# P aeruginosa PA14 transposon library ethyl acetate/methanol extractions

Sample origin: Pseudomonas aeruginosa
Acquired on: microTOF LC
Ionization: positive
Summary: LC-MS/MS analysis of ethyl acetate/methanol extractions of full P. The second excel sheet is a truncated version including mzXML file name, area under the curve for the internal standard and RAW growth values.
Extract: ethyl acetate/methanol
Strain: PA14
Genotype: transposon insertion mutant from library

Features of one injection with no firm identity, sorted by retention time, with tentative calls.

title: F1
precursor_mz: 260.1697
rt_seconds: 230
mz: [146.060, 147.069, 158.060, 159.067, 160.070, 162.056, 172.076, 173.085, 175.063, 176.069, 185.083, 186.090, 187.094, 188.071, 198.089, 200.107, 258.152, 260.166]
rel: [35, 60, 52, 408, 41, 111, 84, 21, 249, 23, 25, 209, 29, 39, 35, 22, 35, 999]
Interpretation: Likely calcium adduct ion: CaC15H26N+. Estimated probability 0.82.

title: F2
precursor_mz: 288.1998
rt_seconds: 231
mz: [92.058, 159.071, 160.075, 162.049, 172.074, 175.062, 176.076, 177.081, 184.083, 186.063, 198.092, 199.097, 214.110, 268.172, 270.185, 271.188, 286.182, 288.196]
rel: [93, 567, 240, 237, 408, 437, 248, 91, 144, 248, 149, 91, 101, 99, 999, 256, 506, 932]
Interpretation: Ion formula probably C18H26NO2+. A better scan would help confirm this.

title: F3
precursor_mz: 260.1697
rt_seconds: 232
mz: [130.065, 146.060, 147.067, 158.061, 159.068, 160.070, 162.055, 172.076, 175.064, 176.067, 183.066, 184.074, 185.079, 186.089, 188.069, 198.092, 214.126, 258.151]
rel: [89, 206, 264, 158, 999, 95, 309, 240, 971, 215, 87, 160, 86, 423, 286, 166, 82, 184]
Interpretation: Likely calcium adduct ion: CaC15H26N+. Estimated probability 0.82.

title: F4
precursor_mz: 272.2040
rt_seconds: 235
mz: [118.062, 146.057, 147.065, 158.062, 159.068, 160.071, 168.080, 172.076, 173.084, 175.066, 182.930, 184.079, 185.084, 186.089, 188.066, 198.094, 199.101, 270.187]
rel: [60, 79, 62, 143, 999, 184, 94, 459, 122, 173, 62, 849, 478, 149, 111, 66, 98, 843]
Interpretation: Ion formula probably C18H26NO+. A better scan would help confirm this.

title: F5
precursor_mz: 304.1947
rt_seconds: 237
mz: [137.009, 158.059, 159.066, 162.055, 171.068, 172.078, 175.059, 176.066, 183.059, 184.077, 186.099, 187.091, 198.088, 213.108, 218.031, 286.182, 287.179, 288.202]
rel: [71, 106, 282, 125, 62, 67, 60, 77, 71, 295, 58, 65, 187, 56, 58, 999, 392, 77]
ann: [null, "C10H8NO+", null, "C9H8NO2+", null, null, null, null, null, null, null, null, null, null, null, "C18H24NO2+ (H2O lost)", null, null]
Interpretation: Ion formula probably C18H26NO3+. A better scan would help confirm this. Estimated probability 0.66.

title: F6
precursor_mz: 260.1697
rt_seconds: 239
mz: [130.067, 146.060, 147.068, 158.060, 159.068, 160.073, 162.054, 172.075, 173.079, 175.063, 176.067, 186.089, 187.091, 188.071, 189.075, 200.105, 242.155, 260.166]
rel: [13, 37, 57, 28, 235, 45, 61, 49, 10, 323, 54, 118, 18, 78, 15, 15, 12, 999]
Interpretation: Likely calcium adduct ion: CaC15H26N+. Estimated probability 0.82.

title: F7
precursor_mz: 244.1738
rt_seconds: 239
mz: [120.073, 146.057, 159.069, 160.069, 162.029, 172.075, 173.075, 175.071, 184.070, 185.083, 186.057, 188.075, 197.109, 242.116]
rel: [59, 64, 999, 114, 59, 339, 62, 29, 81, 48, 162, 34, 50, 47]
ann: [null, null, null, null, null, "C11H10NO+ (C5H12 lost)", null, null, null, null, null, null, null, null]
Interpretation: C16H22NO+; most likely C16H21NO as [M+H]+. No structure assigned. Likely class: Quinolines and derivatives. Estimated probability 0.89.

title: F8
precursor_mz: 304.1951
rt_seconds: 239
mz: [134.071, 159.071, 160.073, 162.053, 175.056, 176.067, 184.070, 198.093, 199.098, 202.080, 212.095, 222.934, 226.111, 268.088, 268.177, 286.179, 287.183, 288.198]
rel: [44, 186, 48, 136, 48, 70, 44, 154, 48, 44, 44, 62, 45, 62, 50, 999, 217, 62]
ann: [null, null, null, "C9H8NO2+", null, null, null, null, null, null, null, null, null, null, null, "C18H24NO2+ (H2O lost)", null, null]
Interpretation: Ion formula probably C18H26NO3+. Estimated probability 0.61.

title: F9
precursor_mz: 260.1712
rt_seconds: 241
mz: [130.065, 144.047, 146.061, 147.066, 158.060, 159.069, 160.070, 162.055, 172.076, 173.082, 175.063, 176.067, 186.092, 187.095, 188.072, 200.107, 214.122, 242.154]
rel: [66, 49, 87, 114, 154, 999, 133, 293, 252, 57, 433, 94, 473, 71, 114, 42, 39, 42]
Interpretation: Likely calcium adduct ion: CaC15H26N+. Estimated probability 0.70.

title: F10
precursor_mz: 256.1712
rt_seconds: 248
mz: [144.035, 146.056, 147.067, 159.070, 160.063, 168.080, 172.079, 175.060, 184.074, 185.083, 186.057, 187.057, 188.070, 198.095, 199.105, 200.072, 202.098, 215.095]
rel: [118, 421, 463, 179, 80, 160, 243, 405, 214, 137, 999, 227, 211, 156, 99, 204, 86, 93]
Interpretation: Likely calcium adduct ion: CaC11H26N3O+. Estimated probability 0.66.

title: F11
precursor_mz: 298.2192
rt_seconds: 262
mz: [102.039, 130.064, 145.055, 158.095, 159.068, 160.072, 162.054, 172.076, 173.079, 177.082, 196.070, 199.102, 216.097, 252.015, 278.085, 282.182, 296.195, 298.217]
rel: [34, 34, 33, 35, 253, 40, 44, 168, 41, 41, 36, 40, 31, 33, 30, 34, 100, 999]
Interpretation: C20H28NO+; most likely C20H27NO as [M+H]+. No structure assigned.

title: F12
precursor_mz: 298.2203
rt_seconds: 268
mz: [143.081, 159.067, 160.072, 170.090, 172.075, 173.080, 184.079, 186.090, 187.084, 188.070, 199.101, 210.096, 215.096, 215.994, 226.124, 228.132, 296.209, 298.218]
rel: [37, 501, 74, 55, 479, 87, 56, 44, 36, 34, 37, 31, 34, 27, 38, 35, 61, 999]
ann: [null, null, null, null, "C11H10NO+", null, null, "C12H12NO+", null, null, null, null, null, null, "C15H16NO+ (C5H12 lost)", null, null, "C20H28NO+ (precursor)"]
Interpretation: Ion formula probably C20H28NO+. A better scan would help confirm this. Estimated probability 0.83.

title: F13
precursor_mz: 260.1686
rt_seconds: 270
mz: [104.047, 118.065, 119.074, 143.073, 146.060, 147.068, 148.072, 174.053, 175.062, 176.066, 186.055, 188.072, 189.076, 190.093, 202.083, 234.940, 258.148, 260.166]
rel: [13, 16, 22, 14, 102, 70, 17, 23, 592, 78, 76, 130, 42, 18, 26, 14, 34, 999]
ann: [null, null, null, null, "C9H8NO+", null, null, null, null, null, null, "C11H10NO2+ (C5H12 lost)", null, null, null, null, null, "C16H22NO2+ (precursor)"]
Interpretation: C16H22NO2+; most likely C16H21NO2 as [M+H]+. No structure assigned. Estimated probability 0.77.
Candidates for C16H21NO2 [M+H]+, with the chance of each: 25% 2-heptyl-3-hydroxy-4(1H)-Quinolone, CCCCCCCc1nc2ccccc2c(O)c1O; 75% something else

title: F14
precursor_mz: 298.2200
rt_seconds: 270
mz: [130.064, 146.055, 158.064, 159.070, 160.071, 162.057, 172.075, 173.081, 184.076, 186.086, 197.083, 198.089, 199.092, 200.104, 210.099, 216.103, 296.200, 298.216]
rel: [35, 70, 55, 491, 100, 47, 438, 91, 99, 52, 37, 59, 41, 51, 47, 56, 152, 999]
ann: ["C9H8N+", null, null, null, null, null, "C11H10NO+", null, "C12H10NO+", null, null, "C13H12NO+", null, null, null, null, null, "C20H28NO+ (precursor)"]
Interpretation: Tentatively CCCCCCCCC=CCc1cc(=O)c2ccccc2[nH]1 or a related isomer (C20H27NO, [M+H]+). Likely class: Quinolines and derivatives. Estimated probability 0.64.
Candidates for C20H27NO [M+H]+, with the chance of each: 50% CCCCCCCCC=CCc1cc(=O)c2ccccc2[nH]1; 6% 2-[(E)-dec-1-enyl]-1-methylquinolin-4-one, CCCCCCCCC=Cc1cc(=O)c2ccccc2n1C; 4% 2-octyl-1-prop-1-enylquinolin-4-one, CC=Cn1c(CCCCCCCC)cc(=O)c2ccccc21; 40% something else

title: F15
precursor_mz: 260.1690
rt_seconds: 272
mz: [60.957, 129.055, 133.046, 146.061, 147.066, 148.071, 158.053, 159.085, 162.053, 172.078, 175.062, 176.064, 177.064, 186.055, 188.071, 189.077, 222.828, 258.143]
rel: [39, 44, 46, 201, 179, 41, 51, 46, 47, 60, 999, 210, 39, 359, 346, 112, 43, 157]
ann: [null, null, null, "C9H8NO+", null, null, null, null, "C9H8NO2+ (C7H14 lost)", null, null, null, null, null, "C11H10NO2+ (C5H12 lost)", null, null, null]
Interpretation: C16H22NO2+; most likely C16H21NO2 as [M+H]+. No structure assigned. Estimated probability 0.75.
Candidates for C16H21NO2 [M+H]+, with the chance of each: 24% 2-heptyl-3-hydroxy-4(1H)-Quinolone, CCCCCCCc1nc2ccccc2c(O)c1O; 76% something else
